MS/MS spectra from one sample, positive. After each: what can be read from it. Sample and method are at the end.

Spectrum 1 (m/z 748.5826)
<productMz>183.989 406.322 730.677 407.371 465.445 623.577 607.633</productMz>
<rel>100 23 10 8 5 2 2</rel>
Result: Composition C41H83NO8P+; not identified further. A better scan would help confirm this. Eluted at 1282 s.

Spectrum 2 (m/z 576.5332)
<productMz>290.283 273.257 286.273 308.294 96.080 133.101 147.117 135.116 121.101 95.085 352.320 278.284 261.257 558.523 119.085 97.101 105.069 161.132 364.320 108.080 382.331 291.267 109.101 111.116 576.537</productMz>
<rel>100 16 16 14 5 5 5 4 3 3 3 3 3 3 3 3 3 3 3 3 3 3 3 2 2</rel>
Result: Probably Cer 37:3;O2, C37H69NO3, as [M+H]+. Estimated probability 0.86. Eluted at 1275 s.
Peaks:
- 96.080: C6H10N+
- 133.101: C10H13+
- 135.116: C10H15+
- 147.117: C11H15+
- 273.257: C20H33+
- 286.273: C17H36NO2+
- 290.283: C20H36N+
- 308.294: C20H38NO+
- 576.537: C37H70NO3+ (precursor)

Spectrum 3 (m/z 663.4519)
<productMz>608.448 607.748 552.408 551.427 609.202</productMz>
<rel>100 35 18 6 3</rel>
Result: Composition C42H64O4P+; not identified further. A better scan would help confirm this. Much of the strong signal is not assigned to this ion. Eluted at 1287 s.

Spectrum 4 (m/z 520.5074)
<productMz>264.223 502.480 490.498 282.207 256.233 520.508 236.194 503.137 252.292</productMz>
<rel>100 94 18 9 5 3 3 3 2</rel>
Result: Composition C34H66NO2+; not identified further. A better scan would help confirm this. Much of the strong signal is not assigned to this ion. Eluted at 1273 s.

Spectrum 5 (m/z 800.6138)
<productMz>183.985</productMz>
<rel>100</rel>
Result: Tentative composition C45H87NO8P+. A better scan would help confirm this. Much of the strong signal is not assigned to this ion. Eluted at 1299 s.

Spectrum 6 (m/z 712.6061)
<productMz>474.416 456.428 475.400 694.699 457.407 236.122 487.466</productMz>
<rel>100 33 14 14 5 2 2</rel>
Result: Ion C42H82NO7+, likely [M+H]+ of C42H81NO7; structure open. Likely class: Glycerolipids. A better scan would help confirm this. Estimated probability 0.89. Eluted at 1295 s.
Peaks:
- 474.416: C27H56NO5+
- 475.400: C27H55O6+

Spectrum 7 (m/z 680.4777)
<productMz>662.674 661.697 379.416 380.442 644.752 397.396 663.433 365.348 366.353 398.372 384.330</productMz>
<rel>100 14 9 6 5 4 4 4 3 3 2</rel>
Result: Tentative composition C42H67NO4P+. This ion alone may not settle the call. Much of the strong signal is not assigned to this ion. Eluted at 1301 s.

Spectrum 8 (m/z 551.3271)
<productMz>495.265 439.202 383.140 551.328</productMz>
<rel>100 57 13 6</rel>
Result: Ion C34H48O4P+, likely [M+H]+ of C34H47O4P; structure open. Estimated probability 0.75. Eluted at 1291 s.
Peaks:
- 383.140: C22H24O4P+
- 439.202: C26H32O4P+
- 495.265: C30H40O4P+
- 551.328: C34H48O4P+ (precursor)
Possible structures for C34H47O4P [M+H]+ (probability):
- bis(2,4-ditert-butylphenyl) phenyl phosphate, CC(C)(C)c1ccc(OP(=O)(Oc2ccccc2)Oc2ccc(C(C)(C)C)cc2C(C)(C)C)c(C(C)(C)C)c1 0.28
- CC(C)(C)c1ccc(OP(=O)(Oc2ccc(C(C)(C)C)cc2)Oc2ccc(C(C)(C)C)cc2C(C)(C)C)cc1 (in silico) 0.03
- other 0.69

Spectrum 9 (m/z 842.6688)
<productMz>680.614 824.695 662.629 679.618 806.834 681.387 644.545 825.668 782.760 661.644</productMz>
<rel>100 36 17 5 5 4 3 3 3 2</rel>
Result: Tentative composition C48H92NO10+. Estimated probability 0.51. Eluted at 1282 s.
Peaks:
- 680.614: C42H82NO5+

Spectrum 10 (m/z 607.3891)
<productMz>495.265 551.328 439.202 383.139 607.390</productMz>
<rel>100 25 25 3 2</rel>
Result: Ion C38H56O4P+, likely [M+H]+ of C38H55O4P; structure open. Likely class: Organic phosphoric acids and derivatives. Estimated probability 0.88. Eluted at 1298 s.
Peaks:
- 439.202: C26H32O4P+
- 495.265: C30H40O4P+
- 551.328: C34H48O4P+
- 607.390: C38H56O4P+ (precursor)
Possible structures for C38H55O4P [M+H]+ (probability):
- CC(C)(C)c1ccc(OP(=O)(Oc2ccc(C(C)(C)C)cc2C(C)(C)C)Oc2ccc(C(C)(C)C)cc2C(C)(C)C)cc1 (in silico) 0.16
- (2-tert-butylphenyl) bis(2,4-ditert-butylphenyl) phosphate, CC(C)(C)c1ccc(OP(=O)(Oc2ccccc2C(C)(C)C)Oc2ccc(C(C)(C)C)cc2C(C)(C)C)c(C(C)(C)C)c1 0.04
- other 0.80

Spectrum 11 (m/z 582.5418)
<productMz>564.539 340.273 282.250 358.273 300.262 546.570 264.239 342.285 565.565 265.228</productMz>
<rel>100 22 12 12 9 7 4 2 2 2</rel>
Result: Tentative composition C36H72NO4+. A better scan would help confirm this. Eluted at 1282 s.

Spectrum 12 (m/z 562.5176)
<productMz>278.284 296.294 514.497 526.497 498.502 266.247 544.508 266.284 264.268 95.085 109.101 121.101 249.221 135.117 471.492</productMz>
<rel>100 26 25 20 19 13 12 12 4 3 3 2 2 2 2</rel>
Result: A weak lead: Cer 36:3;O2, C36H67NO3, [M+H]+. Estimated probability 0.67. Eluted at 1271 s.
Peaks:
- 264.268: C18H34N+
- 266.247: C17H32NO+
- 266.284: C18H36N+
- 278.284: C19H36N+
- 296.294: C19H38NO+
- 498.502: C35H64N+
- 514.497: C35H64NO+
- 526.497: C36H64NO+
- 544.508: C36H66NO2+

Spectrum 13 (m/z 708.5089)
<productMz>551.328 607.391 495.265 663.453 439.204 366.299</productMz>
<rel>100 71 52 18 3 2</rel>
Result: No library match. Tentative formulas, best first: C44H71NO4P+, score 0.11. Neutral losses: C2H7N to 663.453. Eluted at 1293 s.

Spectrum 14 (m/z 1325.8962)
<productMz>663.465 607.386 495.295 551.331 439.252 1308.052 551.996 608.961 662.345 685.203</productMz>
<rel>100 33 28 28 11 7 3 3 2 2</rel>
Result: Composition C84H127O8P2+; not identified further. This ion alone may not settle the call. Much of the strong signal is not assigned to this ion. Eluted at 1299 s.

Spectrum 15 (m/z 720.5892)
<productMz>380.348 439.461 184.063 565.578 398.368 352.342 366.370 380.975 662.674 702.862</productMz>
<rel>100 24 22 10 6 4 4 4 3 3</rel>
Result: Composition C40H83NO7P+; not identified further. A better scan would help confirm this. Much of the strong signal is not assigned to this ion. Eluted at 1269 s.

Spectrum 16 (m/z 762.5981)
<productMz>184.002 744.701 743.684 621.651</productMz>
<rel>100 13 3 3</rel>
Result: Tentative composition C42H85NO8P+. Eluted at 1286 s.

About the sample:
Source given for the study: soil microbial community
Acquired on: LTQ Orbitrap Velos Pro
Method: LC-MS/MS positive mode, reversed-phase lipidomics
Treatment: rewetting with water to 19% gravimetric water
Time: 180 min after wet-up
Material: arid grassland soil
Project: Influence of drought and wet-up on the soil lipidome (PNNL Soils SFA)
